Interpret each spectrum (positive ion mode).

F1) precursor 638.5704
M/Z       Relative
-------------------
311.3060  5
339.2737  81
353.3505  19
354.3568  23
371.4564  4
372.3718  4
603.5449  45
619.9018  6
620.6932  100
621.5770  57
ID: Composition C39H76NO5+; not identified further. A better scan would help confirm this. Some main peaks are unassigned, so the spectrum may be mixed. Eluted at 61.6 min.

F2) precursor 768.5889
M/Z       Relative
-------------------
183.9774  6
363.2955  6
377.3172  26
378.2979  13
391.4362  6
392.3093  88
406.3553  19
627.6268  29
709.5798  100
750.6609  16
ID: Best ion formula, uncertain: C44H83NO7P+. A better scan would help confirm this. Eluted at 61.2 min.

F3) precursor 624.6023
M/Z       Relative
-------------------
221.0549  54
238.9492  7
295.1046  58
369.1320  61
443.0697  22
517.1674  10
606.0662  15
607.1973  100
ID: Reads as siloxane background ion. A better scan would help confirm this. Eluted at 61.9 min.

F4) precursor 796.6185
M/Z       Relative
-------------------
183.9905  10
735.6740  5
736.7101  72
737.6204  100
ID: Best ion formula, uncertain: C46H87NO7P+. Eluted at 61.2 min.
Peaks:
- m/z 737.6204 C45H86O5P+ (loss of CHNO2)

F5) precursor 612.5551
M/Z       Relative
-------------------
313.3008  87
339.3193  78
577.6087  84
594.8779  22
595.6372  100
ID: Best ion formula, uncertain: C37H74NO5+. A better scan would help confirm this. Some main peaks are unassigned, so the spectrum may be mixed. Eluted at 61.3 min.

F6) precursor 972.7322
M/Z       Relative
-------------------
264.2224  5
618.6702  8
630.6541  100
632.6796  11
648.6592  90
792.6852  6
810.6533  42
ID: Likely formula C54H101NO13 ([M+H]+, ion C54H102NO13+). Class: Sphingolipids. A better scan would help confirm this. Eluted at 61.7 min.
Peaks:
- m/z 630.6541 C43H84NO+
- m/z 792.6852 C52H90NO4+
- m/z 810.6533 C48H90O9+•

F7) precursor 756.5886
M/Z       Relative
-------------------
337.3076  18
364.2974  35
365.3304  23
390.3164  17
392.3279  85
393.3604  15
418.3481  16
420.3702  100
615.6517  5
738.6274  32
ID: Best ion formula, uncertain: C43H83NO7P+. A better scan would help confirm this. Eluted at 61.8 min.
Peaks:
- m/z 364.2974 C19H43NO3P+
- m/z 390.3164 C28H40N+
- m/z 392.3279 C21H47NO3P+

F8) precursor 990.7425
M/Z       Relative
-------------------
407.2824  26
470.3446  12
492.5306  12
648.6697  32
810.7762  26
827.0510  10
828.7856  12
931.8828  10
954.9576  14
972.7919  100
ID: Best ion formula, uncertain: C54H104NO14+. This ion alone may not settle the call. Eluted at 61.7 min.

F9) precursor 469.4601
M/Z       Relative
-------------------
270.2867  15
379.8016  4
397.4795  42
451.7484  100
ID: Best ion formula, uncertain: C30H61O3+. A better scan would help confirm this. Some main peaks are unassigned, so the spectrum may be mixed. Eluted at 61.4 min.

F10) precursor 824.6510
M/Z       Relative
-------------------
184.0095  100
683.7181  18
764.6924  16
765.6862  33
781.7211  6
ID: Best ion formula, uncertain: C48H91NO7P+. Some main peaks are unassigned, so the spectrum may be mixed. Eluted at 61.9 min.

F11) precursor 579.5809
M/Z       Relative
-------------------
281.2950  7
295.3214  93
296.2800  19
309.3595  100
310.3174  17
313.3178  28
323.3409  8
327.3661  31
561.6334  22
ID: Composition C37H75N2O2+; not identified further. A better scan would help confirm this. Some main peaks are unassigned, so the spectrum may be mixed. Eluted at 61.8 min.

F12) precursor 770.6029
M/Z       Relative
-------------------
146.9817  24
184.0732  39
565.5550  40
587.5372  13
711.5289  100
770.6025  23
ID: Best ion formula, uncertain: C42H86NNaO7P+. Eluted at 61.4 min.
Peaks:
- m/z 146.9817 C2H5NaO4P+
- m/z 565.5550 C37H73O3+
- m/z 711.5289 C39H77NaO7P+ (loss of C3H9N)
- m/z 770.6025 precursor

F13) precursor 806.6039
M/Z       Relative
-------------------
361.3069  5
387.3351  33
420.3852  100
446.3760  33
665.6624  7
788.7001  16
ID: Composition C47H85NO7P+; not identified further. A better scan would help confirm this. Eluted at 61.7 min.

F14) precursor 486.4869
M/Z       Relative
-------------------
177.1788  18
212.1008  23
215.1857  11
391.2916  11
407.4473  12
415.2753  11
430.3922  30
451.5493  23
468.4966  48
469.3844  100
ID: Best ion formula, uncertain: C30H64NO3+. A better scan would help confirm this. Eluted at 61.4 min.

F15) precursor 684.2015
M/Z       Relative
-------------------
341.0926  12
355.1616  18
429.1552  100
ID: Reads as siloxane background ion. A better scan would help confirm this. Eluted at 61.3 min.

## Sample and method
Organism or sample type: Homo sapiens
MS platform: LTQ Orbitrap Velos
Run details: time: 18 hours; method: lipidomics, positive mode; treatment: mock infection; material: Calu-3 2B4 cells
Title: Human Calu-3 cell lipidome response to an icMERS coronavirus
